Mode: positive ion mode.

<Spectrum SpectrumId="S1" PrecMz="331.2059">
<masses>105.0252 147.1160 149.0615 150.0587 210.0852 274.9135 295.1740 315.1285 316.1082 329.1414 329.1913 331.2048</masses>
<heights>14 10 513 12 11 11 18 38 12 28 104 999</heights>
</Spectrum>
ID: Ion formula probably C15H32NaO6+. Another ion of the same compound would help confirm this. RT = 199 s

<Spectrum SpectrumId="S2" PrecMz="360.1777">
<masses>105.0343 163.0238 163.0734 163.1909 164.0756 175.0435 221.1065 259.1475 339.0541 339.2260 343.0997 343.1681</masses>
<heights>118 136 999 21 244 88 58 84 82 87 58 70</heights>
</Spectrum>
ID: [M+NH4]+ of C20H22O5; a weak lead is Di(propylene glycol) dibenzoate, CC(COCC(C)OC(=O)c1ccccc1)OC(=O)c1ccccc1 or something close to it. Estimated probability 0.57. RT = 201 s.
Chance of each structure for C20H22O5 [M+NH4]+: Di(propylene glycol) dibenzoate, CC(COCC(C)OC(=O)c1ccccc1)OC(=O)c1ccccc1 (0.12); 3-(3-benzoyloxypropoxy)propyl benzoate, O=C(OCCCOCCCOC(=O)c1ccccc1)c1ccccc1 (0.10); 2-(2-benzoyloxypropoxy)propyl benzoate, CC(COC(=O)c1ccccc1)OCC(C)OC(=O)c1ccccc1 (0.08); 2-(1-benzoyloxypropan-2-yloxy)propyl benzoate, CC(COC(=O)c1ccccc1)OC(C)COC(=O)c1ccccc1 (0.07); not listed (0.63)
Fragment ions: 163.0734 C10H11O2+; 105.0343 C7H5O+

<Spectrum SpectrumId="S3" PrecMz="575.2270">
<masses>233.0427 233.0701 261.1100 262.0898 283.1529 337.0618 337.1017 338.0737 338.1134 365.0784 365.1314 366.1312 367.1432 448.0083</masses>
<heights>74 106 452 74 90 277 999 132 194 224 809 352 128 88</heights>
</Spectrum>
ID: C31H36NaO9+; most likely C31H36O9 as [M+Na]+. No structure assigned. This scan alone may not settle the call. Estimated probability 0.72. RT = 214 s.
Fragment ions: 337.1017 C18H18NaO5+

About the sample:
MS platform: maXis
Study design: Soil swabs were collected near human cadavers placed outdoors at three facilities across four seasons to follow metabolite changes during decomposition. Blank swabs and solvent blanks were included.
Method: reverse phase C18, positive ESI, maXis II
Run type: blank
Project: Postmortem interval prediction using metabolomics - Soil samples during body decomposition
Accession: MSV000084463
